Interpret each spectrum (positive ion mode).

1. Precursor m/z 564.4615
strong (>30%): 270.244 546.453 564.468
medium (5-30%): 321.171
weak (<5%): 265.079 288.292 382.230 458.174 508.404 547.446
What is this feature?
Formula candidates: C34H62NO5+ (55% of fragment height). If right, neutral C34H61NO5, [M+H]+. Under C34H62NO5+: fragment formulas: 546.453 C34H60NO4+, 270.244 C16H32NO2+. Losses from the precursor: H2O to 546.453. Eluted at 27.5 min.

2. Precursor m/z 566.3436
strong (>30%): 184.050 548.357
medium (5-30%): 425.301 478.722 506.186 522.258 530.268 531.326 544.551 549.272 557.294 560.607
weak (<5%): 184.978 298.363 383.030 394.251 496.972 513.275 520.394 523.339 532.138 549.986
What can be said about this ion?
Best ion formula, uncertain: C27H53NO9P+. This scan alone may not settle the call. Eluted at 1.0 min.

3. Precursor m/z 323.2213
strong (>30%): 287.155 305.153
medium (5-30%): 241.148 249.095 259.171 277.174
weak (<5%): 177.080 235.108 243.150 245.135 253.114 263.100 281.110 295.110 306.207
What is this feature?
Ion formula C19H31O4+; adduct and structure open. This scan alone may not settle the call. Some main peaks are unassigned, so the spectrum may be mixed. Eluted at 9.7 min.

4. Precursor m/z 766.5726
strong (>30%): 184.032 625.584
weak (<5%): 482.481 623.550 624.591 [C39H78NO4+] 626.452
Identity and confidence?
Best ion formula, uncertain: C44H81NO7P+. Class: Glycerophospholipids. Confidence 0.85. Eluted at 38.6 min.

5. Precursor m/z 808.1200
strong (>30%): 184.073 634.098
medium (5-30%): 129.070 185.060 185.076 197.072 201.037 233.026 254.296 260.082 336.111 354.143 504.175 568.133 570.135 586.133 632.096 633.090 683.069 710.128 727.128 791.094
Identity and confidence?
Losses from the precursor: NH3 to 791.094. Low-mass fragments fit 129.070 C10H9+. Eluted at 12.3 min.

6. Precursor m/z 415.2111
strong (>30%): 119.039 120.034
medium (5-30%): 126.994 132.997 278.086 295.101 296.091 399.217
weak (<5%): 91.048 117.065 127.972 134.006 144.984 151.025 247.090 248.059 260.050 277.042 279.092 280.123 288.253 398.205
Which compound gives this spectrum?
Best ion formula, uncertain: C24H31O6+. This ion alone may not settle the call. Some main peaks are unassigned, so the spectrum may be mixed. Eluted at 12.7 min.

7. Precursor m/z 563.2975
strong (>30%): 528.309 545.289 [C32H42NaO6+ (loss of H2O)] 546.312
medium (5-30%): 254.062 440.340 469.204 478.335 503.340 507.256 517.234 519.285 527.304 531.295 533.350 535.213
weak (<5%): 236.046 338.187 426.348 457.253 486.928 489.353 490.208
What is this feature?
Best ion formula, uncertain: C32H44NaO7+. Confidence 0.53. Eluted at 10.4 min.

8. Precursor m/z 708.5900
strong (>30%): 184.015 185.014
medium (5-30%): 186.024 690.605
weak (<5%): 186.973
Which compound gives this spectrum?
Formula candidates: C39H83NO7P+ (83% of fragment height). Eluted at 38.9 min.

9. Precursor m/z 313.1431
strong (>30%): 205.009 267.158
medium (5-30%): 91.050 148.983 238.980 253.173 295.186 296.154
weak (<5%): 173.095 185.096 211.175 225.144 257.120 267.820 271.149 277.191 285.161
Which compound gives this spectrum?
Ion formula C19H21O4+; adduct and structure open. This scan alone may not settle the call. Some main peaks are unassigned, so the spectrum may be mixed. Eluted at 13.5 min.

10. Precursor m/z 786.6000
strong (>30%): 184.037 [C4H11NO5P+] 601.575 [C37H77O5+]
medium (5-30%): 185.035 [C8H10O3P+] 482.447 522.376 645.568 727.517 768.644
weak (<5%): 185.996 464.462 475.380 476.422 492.393 504.369 520.485 603.646 632.610 725.669 726.683 743.559 767.913 769.606
Identity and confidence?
Best ion formula, uncertain: C44H85NO8P+. Class: Glycerophospholipids. Confidence 0.64. Eluted at 34.8 min.

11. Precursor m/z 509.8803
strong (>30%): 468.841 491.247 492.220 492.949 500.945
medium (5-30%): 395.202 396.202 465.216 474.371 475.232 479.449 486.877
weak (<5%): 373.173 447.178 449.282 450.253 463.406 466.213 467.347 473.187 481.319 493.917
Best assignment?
Likely inorganic or metal-containing ion. This scan alone may not settle the call. Confidence 0.78. Eluted at 7.5 min.

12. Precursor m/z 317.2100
strong (>30%): 317.211 [C20H29O3+ (precursor)]
medium (5-30%): 149.096 [C10H13O+] 253.195 [C19H25+ (loss of CH2O2 + H2O)] 271.206 [C19H27O+ (loss of CH2O2)] 299.163 299.201 [C20H27O2+ (loss of H2O)]
weak (<5%): 107.049 [C7H7O+] 123.117 [C9H15+] 147.117 [C11H15+] 163.112 [C11H15O+] 195.080 211.075 223.076 243.211 [C18H27+ (loss of C2H2O3)] 257.154 [C17H21O2+ (loss of C3H8O)] 261.108 271.169 [C18H23O2+ (loss of C2H6O)] 279.193 281.154 289.122 289.179 [C18H25O3+ (loss of C2H4)] 299.107
What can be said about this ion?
Likely formula C20H28O3 ([M+H]+, ion C20H29O3+). Confidence 0.77. Eluted at 9.8 min.

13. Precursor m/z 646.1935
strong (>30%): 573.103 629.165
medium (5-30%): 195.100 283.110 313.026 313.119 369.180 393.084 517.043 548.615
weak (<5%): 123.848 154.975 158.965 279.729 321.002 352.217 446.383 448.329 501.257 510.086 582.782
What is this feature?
Formula candidates: C23H40N3O14S2+ (81% of fragment height). Losses from the precursor: NH3 to 629.165. Eluted at 8.5 min.

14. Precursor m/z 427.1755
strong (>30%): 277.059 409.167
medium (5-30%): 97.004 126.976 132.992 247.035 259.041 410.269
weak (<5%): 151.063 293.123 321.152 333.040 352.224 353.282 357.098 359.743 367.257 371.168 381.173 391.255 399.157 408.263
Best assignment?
Formula candidates: C20H26F3N4OS+ (70% of fragment height). Eluted at 10.8 min.

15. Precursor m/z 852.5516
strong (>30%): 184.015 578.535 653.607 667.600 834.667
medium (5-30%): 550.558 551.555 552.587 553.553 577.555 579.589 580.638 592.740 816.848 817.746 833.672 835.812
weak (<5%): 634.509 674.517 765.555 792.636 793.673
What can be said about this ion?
Best ion formula, uncertain: C50H79NO8P+. Eluted at 30.8 min.

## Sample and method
Sample origin: Homo sapiens
MS platform: LTQ Orbitrap Velos
Preparation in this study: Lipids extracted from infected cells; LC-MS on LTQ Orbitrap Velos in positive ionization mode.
Dose: MOI 5
Strain: 2B4
Time: 48 h post-infection
Method: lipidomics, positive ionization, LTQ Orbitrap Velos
Material: cells
Treatment: icSARS-CoV infection
Dataset: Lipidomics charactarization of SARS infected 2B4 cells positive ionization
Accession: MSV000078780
